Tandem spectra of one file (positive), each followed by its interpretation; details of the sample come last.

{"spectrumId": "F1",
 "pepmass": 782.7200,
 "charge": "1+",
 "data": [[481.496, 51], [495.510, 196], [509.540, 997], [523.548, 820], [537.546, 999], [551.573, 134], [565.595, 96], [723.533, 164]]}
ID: Best ion formula, uncertain: C48H96NO6+. Observed at 70.1 min.

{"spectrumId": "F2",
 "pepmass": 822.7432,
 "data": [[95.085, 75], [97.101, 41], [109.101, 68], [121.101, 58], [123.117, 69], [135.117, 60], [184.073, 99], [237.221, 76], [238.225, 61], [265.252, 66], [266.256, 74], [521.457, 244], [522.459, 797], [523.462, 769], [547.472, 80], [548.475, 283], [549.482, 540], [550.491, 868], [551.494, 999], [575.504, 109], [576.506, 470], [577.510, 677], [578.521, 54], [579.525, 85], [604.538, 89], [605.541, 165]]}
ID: Best ion formula, uncertain: C51H98NO6+. The selected precursor is its M+2 isotope peak. Observed at 69.7 min.

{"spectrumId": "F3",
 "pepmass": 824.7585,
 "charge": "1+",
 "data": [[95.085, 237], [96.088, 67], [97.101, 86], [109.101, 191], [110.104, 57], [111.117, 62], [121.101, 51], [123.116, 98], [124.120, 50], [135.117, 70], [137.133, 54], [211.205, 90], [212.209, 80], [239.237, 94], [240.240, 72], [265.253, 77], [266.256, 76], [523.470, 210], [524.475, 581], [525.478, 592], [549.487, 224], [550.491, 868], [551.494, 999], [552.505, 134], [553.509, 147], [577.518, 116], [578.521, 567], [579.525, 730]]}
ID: Best ion formula, uncertain: C51H100NO6+. The selected precursor is its M+2 isotope peak. Observed at 70.4 min.

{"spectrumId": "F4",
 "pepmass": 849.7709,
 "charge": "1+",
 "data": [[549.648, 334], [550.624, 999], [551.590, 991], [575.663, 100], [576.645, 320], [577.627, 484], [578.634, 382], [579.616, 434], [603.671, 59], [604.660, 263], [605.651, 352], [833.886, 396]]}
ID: Best ion formula, uncertain: C53H102NO6+. The selected precursor is its M+1 isotope peak. Observed at 70.4 min.

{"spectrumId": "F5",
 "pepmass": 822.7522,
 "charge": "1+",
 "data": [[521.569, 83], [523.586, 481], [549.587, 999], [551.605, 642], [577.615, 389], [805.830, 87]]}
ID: Best ion formula, uncertain: C51H100NO6+. A better scan would help confirm this. Observed at 70.7 min.

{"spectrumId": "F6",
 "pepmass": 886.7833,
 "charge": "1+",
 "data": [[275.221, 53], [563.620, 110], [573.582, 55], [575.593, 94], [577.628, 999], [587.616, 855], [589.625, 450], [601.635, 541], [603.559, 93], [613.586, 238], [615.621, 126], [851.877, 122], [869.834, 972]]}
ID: Best ion formula, uncertain: C56H104NO6+. Observed at 70.3 min.

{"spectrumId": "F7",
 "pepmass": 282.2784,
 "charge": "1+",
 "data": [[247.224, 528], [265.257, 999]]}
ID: Best ion formula, uncertain: C18H36NO+. Some main peaks are unassigned, so the spectrum may be mixed. Observed at 69.5 min.

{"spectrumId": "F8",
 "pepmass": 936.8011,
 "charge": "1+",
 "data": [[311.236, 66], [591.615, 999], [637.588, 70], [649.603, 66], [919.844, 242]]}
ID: Best ion formula, uncertain: C60H106NO6+. Observed at 70.7 min.

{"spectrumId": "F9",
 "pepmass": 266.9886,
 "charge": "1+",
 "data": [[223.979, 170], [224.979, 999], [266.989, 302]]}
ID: Likely inorganic or metal-containing ion. Observed at 70.4 min.

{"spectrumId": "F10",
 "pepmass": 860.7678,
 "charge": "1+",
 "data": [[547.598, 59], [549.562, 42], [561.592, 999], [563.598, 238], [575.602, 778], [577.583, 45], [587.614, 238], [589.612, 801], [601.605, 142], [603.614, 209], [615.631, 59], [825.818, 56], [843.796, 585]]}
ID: Best ion formula, uncertain: C54H102NO6+. Observed at 70.2 min.

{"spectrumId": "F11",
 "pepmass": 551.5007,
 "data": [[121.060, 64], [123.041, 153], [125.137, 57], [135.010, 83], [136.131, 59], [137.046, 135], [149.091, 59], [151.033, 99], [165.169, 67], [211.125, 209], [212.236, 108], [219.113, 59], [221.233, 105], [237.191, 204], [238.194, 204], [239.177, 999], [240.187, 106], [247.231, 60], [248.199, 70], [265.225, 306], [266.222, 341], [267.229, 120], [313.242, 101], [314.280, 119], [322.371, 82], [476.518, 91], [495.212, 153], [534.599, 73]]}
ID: The ion is C35H67O4+. A better scan would help confirm this. Observed at 70.5 min.

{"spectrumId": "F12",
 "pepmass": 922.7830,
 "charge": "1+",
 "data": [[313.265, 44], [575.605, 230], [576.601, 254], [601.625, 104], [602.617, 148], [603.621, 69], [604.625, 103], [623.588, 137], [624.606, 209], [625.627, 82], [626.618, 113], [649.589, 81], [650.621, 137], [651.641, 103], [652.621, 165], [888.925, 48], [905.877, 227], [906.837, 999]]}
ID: Best ion formula, uncertain: C59H104NO6+. Observed at 69.8 min.

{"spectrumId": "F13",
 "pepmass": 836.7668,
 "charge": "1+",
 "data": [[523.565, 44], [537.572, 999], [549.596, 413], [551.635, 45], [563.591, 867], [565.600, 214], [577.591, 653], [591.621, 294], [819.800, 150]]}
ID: The ion is C52H102NO6+. A better scan would help confirm this. Observed at 70.7 min.

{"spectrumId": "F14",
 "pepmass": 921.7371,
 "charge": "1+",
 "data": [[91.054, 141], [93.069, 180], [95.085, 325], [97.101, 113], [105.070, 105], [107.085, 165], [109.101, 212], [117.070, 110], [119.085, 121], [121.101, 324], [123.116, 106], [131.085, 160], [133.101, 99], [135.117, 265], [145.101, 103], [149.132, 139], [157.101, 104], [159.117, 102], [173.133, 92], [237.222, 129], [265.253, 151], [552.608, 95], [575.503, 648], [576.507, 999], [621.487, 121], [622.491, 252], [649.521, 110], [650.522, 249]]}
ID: Fragments with one fitting formula: 159.117 C12H15+, 157.101 C12H13+, 149.132 C11H17+, 145.101 C11H13+, 135.117 C10H15+, 133.101 C10H13+, 131.085 C10H11+, 123.116 C9H15+, 121.101 C9H13+, 119.085 C9H11+, 117.070 C9H9+, 109.101 C8H13+, 107.085 C8H11+, 105.070 C8H9+, 97.101 C7H13+, 95.085 C7H11+, 93.069 C7H9+, 91.054 C7H7+. Observed at 69.4 min.

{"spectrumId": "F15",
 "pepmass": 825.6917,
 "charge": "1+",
 "data": [[521.564, 82, "C36H73O+"], [543.534, 818, "C34H71O4+"], [545.519, 98], [547.580, 55, "C38H75O+"], [549.575, 118], [569.514, 495, "C35H69O5+"], [571.557, 999], [575.543, 69], [597.556, 781, "C39H74NaO2+"], [599.591, 133], [625.586, 134, "C41H78NaO2+"], [766.688, 75]]}
ID: The ion is C51H94NaO6+. A better scan would help confirm this. Observed at 69.7 min.

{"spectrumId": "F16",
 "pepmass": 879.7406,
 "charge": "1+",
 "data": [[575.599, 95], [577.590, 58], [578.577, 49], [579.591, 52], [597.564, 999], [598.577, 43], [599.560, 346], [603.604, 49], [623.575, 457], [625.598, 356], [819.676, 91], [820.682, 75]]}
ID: The ion is C55H100NaO6+. A better scan would help confirm this. Observed at 70.6 min.

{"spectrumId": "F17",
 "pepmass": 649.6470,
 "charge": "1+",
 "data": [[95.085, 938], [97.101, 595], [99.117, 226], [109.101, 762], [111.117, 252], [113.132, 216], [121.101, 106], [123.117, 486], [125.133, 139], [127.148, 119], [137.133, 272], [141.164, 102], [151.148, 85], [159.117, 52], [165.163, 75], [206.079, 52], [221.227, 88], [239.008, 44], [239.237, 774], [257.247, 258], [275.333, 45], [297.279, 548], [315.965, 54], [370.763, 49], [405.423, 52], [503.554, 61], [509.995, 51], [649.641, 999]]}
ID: Formula candidates: C43H85O3+ (score 0.86, explains 95%). If right, neutral C43H84O3, [M+H]+. If C43H85O3+: fragment formulas: 503.554 C36H71+, 297.279 C19H37O2+, 257.247 C16H33O2+, 239.237 C16H31O+, 221.227 C16H29+, 165.163 C12H21+, 159.117 C12H15+, 151.148 C11H19+, 141.164 C10H21+, 137.133 C10H17+, 127.148 C9H19+, 125.133 C9H17+, 123.117 C9H15+, 121.101 C9H13+, 113.132 C8H17+, 111.117 C8H15+, 109.101 C8H13+, 99.117 C7H15+, 97.101 C7H13+, 95.085 C7H11+. Observed at 69.4 min.

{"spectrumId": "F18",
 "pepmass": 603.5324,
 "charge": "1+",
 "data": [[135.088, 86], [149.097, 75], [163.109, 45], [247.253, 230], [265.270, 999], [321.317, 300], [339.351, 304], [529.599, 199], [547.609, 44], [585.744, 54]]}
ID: Best ion formula, uncertain: C39H71O4+. Observed at 70.5 min.

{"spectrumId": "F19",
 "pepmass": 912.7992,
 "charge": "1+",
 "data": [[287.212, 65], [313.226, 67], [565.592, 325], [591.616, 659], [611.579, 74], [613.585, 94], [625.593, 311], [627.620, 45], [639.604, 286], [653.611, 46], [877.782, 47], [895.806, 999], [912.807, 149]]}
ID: Best ion formula, uncertain: C58H106NO6+. Observed at 70.8 min.

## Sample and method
Species: Homo sapiens
MS platform: LTQ Orbitrap Velos
Study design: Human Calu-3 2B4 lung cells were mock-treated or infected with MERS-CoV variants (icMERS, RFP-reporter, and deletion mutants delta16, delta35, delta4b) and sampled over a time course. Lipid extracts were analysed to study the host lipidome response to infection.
This injection: method: lipidomics, positive mode; treatment: MERS-CoV delta16 mutant infection; material: Calu-3 2B4 cells; time: 7 hours
Project: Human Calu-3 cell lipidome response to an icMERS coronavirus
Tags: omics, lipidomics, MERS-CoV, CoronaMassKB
